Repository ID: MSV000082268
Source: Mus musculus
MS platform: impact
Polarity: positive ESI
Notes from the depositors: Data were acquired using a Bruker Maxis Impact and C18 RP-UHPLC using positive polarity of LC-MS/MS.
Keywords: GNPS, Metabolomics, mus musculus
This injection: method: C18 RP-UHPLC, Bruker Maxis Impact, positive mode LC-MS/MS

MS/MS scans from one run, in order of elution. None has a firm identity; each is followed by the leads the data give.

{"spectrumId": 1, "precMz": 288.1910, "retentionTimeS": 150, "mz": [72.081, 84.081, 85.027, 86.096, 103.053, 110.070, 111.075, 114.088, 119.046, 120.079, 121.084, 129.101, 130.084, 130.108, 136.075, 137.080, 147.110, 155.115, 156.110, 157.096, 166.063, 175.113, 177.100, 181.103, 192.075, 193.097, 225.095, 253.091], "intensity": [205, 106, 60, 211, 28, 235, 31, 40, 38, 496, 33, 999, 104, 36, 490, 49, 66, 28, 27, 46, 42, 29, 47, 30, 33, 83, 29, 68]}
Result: Ion formula probably C13H26N3O4+. A better scan would help confirm this.
Annotated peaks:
193.097 C10H13N2O2+
177.100 C10H13N2O+
157.096 C7H13N2O2+
147.110 C6H15N2O2+
136.075 C8H10NO+
130.084 C6H12NO2+
129.101 C6H13N2O+
120.079 C8H10N+
110.070 C5H8N3+
86.096 C5H12N+
85.027 C4H5O2+
84.081 C5H10N+
72.081 C4H10N+
Chance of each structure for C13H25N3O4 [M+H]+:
Gly-Val-Leu, CC(C)CC(NC(=O)C(NC(=O)CN)C(C)C)C(=O)O 0.08
Gly-Val-Ile, CCC(C)C(NC(=O)C(NC(=O)CN)C(C)C)C(=O)O 0.05
Gly-Ile-Val, CCC(C)C(NC(=O)CN)C(=O)NC(C(=O)O)C(C)C 0.04
other 0.83

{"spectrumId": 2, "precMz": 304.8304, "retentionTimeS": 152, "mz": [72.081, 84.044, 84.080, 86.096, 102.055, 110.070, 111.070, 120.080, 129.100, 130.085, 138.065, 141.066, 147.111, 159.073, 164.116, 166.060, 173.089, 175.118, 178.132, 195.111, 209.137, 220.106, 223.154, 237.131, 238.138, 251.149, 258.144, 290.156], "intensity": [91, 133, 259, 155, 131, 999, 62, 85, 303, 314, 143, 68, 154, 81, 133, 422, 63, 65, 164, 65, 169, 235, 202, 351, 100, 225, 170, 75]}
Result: By mass alone: 102.055 C4H8NO2+, 86.096 C5H12N+, 84.080 C5H10N+, 84.044 C4H6NO+, 72.081 C4H10N+. Possible markers: 86.096 (leucine or isoleucine immonium), 84.080 (lysine or pipecolate immonium).

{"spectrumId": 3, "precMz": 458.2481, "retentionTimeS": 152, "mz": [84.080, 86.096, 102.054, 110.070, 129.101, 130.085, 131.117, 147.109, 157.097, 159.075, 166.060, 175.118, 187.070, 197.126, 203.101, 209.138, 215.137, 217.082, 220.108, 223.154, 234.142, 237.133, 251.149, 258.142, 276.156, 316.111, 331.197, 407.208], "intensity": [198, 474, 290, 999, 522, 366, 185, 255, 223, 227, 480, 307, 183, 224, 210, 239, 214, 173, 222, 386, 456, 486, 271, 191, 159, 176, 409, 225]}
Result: By mass alone: 102.054 C4H8NO2+, 86.096 C5H12N+, 84.080 C5H10N+. Possible markers: 86.096 (leucine or isoleucine immonium), 84.080 (lysine or pipecolate immonium).

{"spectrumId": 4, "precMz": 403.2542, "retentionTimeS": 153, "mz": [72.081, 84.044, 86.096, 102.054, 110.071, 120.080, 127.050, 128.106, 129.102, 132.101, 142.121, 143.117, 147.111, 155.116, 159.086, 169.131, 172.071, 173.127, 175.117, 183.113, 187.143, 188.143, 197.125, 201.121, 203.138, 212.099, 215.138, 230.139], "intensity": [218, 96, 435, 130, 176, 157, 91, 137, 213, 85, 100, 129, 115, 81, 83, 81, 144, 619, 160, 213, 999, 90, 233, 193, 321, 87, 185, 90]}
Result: Likely formula C18H34N4O6 ([M+H]+, ion C18H35N4O6+).
Annotated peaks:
215.138 C10H19N2O3+
203.138 C9H19N2O3+
201.121 C9H17N2O3+
197.125 C10H17N2O2+
188.143 C13H18N+
187.143 C9H19N2O2+
183.113 C9H15N2O2+
175.117 C6H15N4O2+
173.127 C8H17N2O2+
169.131 C9H17N2O+
159.086 C5H11N4O2+
155.116 C8H15N2O+
147.111 C6H15N2O2+
143.117 C7H15N2O+
142.121 C8H16NO+
132.101 C6H14NO2+
129.102 C6H13N2O+
128.106 C7H14NO+
127.050 C5H7N2O2+
120.080 C8H10N+
110.071 C5H8N3+
102.054 C4H8NO2+
86.096 C5H12N+
84.044 C4H6NO+
72.081 C4H10N+

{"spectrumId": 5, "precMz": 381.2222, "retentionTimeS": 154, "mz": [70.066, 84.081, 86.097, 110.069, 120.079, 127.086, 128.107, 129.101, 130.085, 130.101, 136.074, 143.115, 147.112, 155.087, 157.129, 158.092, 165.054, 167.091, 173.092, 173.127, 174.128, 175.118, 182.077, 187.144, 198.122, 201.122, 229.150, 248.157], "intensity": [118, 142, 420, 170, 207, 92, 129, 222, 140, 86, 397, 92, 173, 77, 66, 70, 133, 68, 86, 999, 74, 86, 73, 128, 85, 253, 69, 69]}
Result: By mass alone: 128.107 C7H14NO+, 86.097 C5H12N+, 84.081 C5H10N+, 70.066 C4H8N+. Possible markers: 86.097 (leucine or isoleucine immonium).

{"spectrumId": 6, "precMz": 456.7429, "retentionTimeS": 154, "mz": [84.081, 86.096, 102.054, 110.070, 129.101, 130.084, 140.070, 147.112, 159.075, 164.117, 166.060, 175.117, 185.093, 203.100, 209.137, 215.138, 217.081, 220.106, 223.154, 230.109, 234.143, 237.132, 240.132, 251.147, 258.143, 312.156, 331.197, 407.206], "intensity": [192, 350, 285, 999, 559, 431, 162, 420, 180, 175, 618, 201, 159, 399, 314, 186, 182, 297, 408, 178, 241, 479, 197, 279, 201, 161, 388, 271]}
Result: By mass alone: 102.054 C4H8NO2+, 86.096 C5H12N+, 84.081 C5H10N+. Possible markers: 86.096 (leucine or isoleucine immonium), 84.081 (lysine or pipecolate immonium).

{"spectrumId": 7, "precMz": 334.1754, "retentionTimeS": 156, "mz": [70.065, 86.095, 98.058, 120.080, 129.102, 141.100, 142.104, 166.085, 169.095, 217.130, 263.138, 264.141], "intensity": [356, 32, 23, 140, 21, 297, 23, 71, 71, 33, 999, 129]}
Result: [M+H]+ of C17H23N3O4; probably Ala-Pro-Phe, CC(N)C(=O)N1CCCC1C(=O)NC(Cc1ccccc1)C(=O)O or a near isomer. Likely class: Polypeptides.
Annotated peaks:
263.138 C14H19N2O3+
169.095 C8H13N2O2+
166.085 C9H12NO2+
141.100 C7H13N2O+
120.080 C8H10N+
70.065 C4H8N+
Chance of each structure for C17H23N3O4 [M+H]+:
Ala-Pro-Phe, CC(N)C(=O)N1CCCC1C(=O)NC(Cc1ccccc1)C(=O)O 0.74
other 0.26

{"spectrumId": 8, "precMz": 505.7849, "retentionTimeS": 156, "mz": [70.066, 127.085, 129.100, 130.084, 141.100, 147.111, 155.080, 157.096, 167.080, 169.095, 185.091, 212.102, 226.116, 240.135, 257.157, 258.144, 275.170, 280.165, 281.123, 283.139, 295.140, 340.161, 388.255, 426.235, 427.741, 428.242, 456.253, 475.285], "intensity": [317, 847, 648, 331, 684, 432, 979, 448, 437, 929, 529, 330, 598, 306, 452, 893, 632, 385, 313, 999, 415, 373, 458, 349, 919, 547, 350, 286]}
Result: Losses from the precursor: C6H6 to 427.741. By mass alone: 70.066 C4H8N+. Possible markers: 70.066 (proline immonium).

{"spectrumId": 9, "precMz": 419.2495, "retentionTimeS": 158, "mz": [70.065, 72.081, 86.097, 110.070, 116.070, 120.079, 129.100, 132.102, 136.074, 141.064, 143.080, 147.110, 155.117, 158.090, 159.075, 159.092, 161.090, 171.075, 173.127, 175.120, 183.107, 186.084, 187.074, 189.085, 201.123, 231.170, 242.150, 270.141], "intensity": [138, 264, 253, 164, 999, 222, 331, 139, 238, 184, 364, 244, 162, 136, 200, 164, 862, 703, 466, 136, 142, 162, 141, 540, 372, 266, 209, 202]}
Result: Tentatively CC(C)CC(NC(=O)C(NC(=O)C(NC(=O)C(N)CO)C(C)O)C(C)C)C(=O)O or a related isomer (C18H34N4O7, [M+H]+).
Annotated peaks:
270.141 C12H20N3O4+
242.150 C16H20NO+
201.123 C9H17N2O3+
189.085 C7H13N2O4+
187.074 C12H11O2+
186.084 C7H12N3O3+
183.107 C4H15N4O4+
175.120 C11H15N2+
173.127 C8H17N2O2+
171.075 C7H11N2O3+
161.090 C6H13N2O3+
159.092 C10H11N2+
159.075 C6H11N2O3+
158.090 C6H12N3O2+
155.117 C8H15N2O+
147.110 C6H15N2O2+
143.080 C6H11N2O2+
141.064 C6H9N2O2+
136.074 C8H10NO+
132.102 C6H14NO2+
129.100 C6H13N2O+
120.079 C8H10N+
116.070 C5H10NO2+
110.070 C5H8N3+
86.097 C5H12N+
72.081 C4H10N+
70.065 C4H8N+
Chance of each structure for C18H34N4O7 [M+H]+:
CC(C)CC(NC(=O)C(NC(=O)C(NC(=O)C(N)CO)C(C)O)C(C)C)C(=O)O 0.22
CCC(C)C(NC(=O)C(NC(=O)C(NC(=O)C(N)CO)C(C)O)C(C)C)C(=O)O (in silico) 0.04
other 0.74

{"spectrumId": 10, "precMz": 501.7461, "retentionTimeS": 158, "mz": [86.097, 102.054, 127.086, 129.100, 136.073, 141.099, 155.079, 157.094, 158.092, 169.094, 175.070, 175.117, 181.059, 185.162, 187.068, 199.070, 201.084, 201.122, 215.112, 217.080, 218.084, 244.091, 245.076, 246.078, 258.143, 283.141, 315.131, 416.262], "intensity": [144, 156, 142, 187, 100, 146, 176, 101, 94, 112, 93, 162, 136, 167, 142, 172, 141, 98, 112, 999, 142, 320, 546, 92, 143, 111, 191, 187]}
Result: By mass alone: 102.054 C4H8NO2+, 86.097 C5H12N+.

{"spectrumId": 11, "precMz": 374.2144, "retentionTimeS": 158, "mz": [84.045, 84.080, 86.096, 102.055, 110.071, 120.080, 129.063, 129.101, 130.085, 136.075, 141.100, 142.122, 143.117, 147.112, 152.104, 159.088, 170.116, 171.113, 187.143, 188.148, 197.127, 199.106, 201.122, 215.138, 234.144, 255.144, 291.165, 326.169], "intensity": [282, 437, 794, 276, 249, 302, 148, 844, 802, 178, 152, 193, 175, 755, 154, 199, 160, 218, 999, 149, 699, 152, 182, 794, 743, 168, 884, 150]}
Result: By mass alone: 120.080 C8H10N+, 102.055 C4H8NO2+, 86.096 C5H12N+, 84.080 C5H10N+, 84.045 C4H6NO+. Possible markers: 120.080 (phenylalanine immonium), 86.096 (leucine or isoleucine immonium), 84.080 (lysine or pipecolate immonium).

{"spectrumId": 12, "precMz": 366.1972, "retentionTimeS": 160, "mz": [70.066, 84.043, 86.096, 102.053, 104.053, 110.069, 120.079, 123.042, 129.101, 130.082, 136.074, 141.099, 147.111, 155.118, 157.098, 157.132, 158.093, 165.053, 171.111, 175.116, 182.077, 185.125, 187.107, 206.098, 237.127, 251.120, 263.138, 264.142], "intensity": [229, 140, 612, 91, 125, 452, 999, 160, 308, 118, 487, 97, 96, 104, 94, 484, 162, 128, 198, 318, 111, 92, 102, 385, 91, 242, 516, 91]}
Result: Ion formula probably C18H28N3O5+.
Annotated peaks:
263.138 C14H19N2O3+
237.127 C17H17O+
206.098 C8H16NO5+
187.107 C8H15N2O3+
185.125 C9H17N2O2+
171.111 C8H15N2O2+
165.053 C9H9O3+
157.132 C8H17N2O+
155.118 C8H15N2O+
147.111 C6H15N2O2+
141.099 C7H13N2O+
136.074 C8H10NO+
129.101 C6H13N2O+
120.079 C8H10N+
110.069 C5H8N3+
102.053 C4H8NO2+
86.096 C5H12N+
84.043 C4H6NO+
70.066 C4H8N+
Chance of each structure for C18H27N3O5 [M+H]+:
Leu-Ser-Phe, CC(C)CC(N)C(=O)NC(CO)C(=O)NC(Cc1ccccc1)C(=O)O 0.10
Ile-Ala-Tyr, CCC(C)C(N)C(=O)NC(C)C(=O)NC(Cc1ccc(O)cc1)C(=O)O 0.08
Leu-Ala-Tyr, CC(C)CC(N)C(=O)NC(C)C(=O)NC(Cc1ccc(O)cc1)C(=O)O 0.08
Ala-Leu-Tyr, CC(C)CC(NC(=O)C(C)N)C(=O)NC(Cc1ccc(O)cc1)C(=O)O 0.07
Ser-Leu-Phe, CC(C)CC(NC(=O)C(N)CO)C(=O)NC(Cc1ccccc1)C(=O)O 0.06
other 0.61

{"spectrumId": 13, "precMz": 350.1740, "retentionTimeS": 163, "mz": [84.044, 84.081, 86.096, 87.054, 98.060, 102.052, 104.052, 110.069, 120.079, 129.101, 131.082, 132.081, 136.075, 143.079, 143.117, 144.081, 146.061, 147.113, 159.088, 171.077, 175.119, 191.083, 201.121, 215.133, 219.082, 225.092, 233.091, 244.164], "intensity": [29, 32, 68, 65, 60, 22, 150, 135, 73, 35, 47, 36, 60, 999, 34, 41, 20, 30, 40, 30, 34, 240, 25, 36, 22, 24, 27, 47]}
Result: Tentatively Ser-Met-Leu, CSCCC(NC(=O)C(N)CO)C(=O)NC(CC(C)C)C(=O)O or a related isomer (C14H27N3O5S, [M+H]+).
Annotated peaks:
244.164 C11H22N3O3+
191.083 C7H15N2O2S+
143.079 C6H11N2O2+
136.075 C8H10NO+
131.082 C5H11N2O2+
120.079 C8H10N+
110.069 C5H8N3+
104.052 C4H10NS+
98.060 C5H8NO+
87.054 C3H7N2O+
86.096 C5H12N+
Chance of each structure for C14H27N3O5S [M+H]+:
Ser-Met-Leu, CSCCC(NC(=O)C(N)CO)C(=O)NC(CC(C)C)C(=O)O 0.10
Ser-Met-Ile, CCC(C)C(NC(=O)C(CCSC)NC(=O)C(N)CO)C(=O)O 0.05
other 0.85

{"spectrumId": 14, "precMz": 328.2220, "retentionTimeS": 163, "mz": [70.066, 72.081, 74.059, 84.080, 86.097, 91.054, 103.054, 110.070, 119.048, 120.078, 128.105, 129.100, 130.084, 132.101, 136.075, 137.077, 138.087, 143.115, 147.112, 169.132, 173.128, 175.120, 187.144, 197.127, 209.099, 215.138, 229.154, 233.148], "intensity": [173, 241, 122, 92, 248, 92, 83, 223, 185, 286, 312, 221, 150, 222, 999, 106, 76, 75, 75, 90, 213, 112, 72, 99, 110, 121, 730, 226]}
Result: Likely formula C16H29N3O4 ([M+H]+, ion C16H30N3O4+).
Annotated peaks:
233.148 C10H21N2O4+
229.154 C11H21N2O3+
215.138 C10H19N2O3+
197.127 C10H17N2O2+
187.144 C14H19+
175.120 C11H15N2+
173.128 C8H17N2O2+
169.132 C9H17N2O+
147.112 C6H15N2O2+
143.115 C7H15N2O+
138.087 C3H12N3O3+
136.075 C8H10NO+
132.101 C6H14NO2+
130.084 C6H12NO2+
129.100 C6H13N2O+
128.105 C7H14NO+
120.078 C8H10N+
119.048 C8H7O+
110.070 C5H8N3+
103.054 C8H7+
91.054 C7H7+
86.097 C5H12N+
84.080 C5H10N+
74.059 C3H8NO+
72.081 C4H10N+
70.066 C4H8N+
Chance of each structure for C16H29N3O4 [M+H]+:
Diprotin B, CC(C)CC(NC(=O)C1CCCN1C(=O)C(N)C(C)C)C(=O)O 0.15
CCC(C)C(NC(=O)C1CCCN1C(=O)C(N)C(C)C)C(=O)O 0.11
other 0.74

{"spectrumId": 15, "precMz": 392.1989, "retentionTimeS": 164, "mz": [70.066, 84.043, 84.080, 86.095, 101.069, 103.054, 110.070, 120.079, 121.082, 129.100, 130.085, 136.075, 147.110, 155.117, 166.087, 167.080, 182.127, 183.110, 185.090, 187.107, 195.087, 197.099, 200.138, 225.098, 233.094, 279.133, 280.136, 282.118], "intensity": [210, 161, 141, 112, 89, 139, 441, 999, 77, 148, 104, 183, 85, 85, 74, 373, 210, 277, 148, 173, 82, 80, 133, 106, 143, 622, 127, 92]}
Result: By mass alone: 147.110 C6H15N2O2+, 101.069 C4H9N2O+, 86.095 C5H12N+, 84.080 C5H10N+, 70.066 C4H8N+. Possible markers: 70.066 (proline immonium).
